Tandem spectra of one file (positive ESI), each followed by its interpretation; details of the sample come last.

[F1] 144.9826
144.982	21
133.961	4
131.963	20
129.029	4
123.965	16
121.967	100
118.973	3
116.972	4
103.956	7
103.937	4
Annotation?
Reads as inorganic or metal-containing ion. (p = 0.80). Eluted at 8.8 min.

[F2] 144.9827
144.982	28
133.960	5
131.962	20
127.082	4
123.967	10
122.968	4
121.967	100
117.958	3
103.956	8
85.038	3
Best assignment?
Reads as inorganic or metal-containing ion. (p = 0.80). Eluted at 8.9 min.

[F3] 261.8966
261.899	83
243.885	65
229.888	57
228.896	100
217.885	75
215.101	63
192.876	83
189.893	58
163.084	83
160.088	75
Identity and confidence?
Reads as inorganic or metal-containing ion. (p = 0.65). Eluted at 8.9 min.

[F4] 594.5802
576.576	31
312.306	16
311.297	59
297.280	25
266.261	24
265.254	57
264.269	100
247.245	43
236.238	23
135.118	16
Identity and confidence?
Low-mass fragments fit 135.118 C10H15+. No confident formula. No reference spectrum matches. Eluted at 8.9 min.

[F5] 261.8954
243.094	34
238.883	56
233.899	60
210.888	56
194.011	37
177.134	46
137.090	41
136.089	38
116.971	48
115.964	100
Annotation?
Reads as inorganic or metal-containing ion. (p = 0.65). Eluted at 8.9 min.

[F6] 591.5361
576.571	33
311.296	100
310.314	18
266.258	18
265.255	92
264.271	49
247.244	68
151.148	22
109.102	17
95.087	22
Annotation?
Best ion formula, uncertain: C38H71O4+. This scan alone may not settle the call. Eluted at 8.9 min.

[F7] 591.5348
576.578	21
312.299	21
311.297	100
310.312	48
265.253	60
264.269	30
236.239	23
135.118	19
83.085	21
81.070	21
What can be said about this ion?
Best ion formula, uncertain: C38H71O4+. This scan alone may not settle the call. Eluted at 8.9 min.

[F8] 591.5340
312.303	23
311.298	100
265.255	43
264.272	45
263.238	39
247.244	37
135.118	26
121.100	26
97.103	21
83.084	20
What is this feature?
Best ion formula, uncertain: C38H71O4+. This scan alone may not settle the call. Much of the strong signal is not assigned to this ion. Eluted at 8.9 min.

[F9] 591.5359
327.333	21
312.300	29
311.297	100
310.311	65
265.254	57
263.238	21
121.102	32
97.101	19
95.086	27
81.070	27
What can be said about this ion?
Composition C38H71O4+; not identified further. Eluted at 9.1 min.

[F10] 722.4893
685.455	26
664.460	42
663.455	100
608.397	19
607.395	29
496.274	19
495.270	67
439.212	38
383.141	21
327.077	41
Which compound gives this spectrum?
Best ion formula, uncertain: C44H69NO5P+. Eluted at 9.1 min.

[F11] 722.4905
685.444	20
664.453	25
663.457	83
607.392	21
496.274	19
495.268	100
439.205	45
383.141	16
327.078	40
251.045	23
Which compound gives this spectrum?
Best ion formula, uncertain: C44H69NO5P+. Eluted at 9.1 min.

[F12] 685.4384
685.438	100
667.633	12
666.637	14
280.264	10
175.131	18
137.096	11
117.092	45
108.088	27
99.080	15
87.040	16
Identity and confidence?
Composition C42H63NaO4P+; not identified further. This ion alone may not settle the call. Eluted at 9.1 min.

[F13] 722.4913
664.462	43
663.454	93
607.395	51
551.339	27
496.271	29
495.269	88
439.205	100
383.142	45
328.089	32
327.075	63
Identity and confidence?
Best ion formula, uncertain: C44H69NO5P+. (p = 0.58). Eluted at 9.1 min.

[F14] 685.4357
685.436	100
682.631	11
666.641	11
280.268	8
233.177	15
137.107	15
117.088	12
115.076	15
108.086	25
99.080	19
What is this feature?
Best ion formula, uncertain: C42H63NaO4P+. This ion alone may not settle the call. Eluted at 9.1 min.

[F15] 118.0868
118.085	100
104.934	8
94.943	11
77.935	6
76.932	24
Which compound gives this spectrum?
Reads as inorganic or metal-containing ion. (p = 0.80). Eluted at 9.1 min.

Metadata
Organism: Homo sapiens
Acquired on: maXis
Study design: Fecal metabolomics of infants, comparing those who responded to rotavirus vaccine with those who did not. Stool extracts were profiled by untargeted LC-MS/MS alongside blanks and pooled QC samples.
Clinical group: rotavirus vaccine non-responder
Material: stool
Treatment: antibiotic use: <1 week
Cesarean delivery: No
Extract: 90% ethanol
Project: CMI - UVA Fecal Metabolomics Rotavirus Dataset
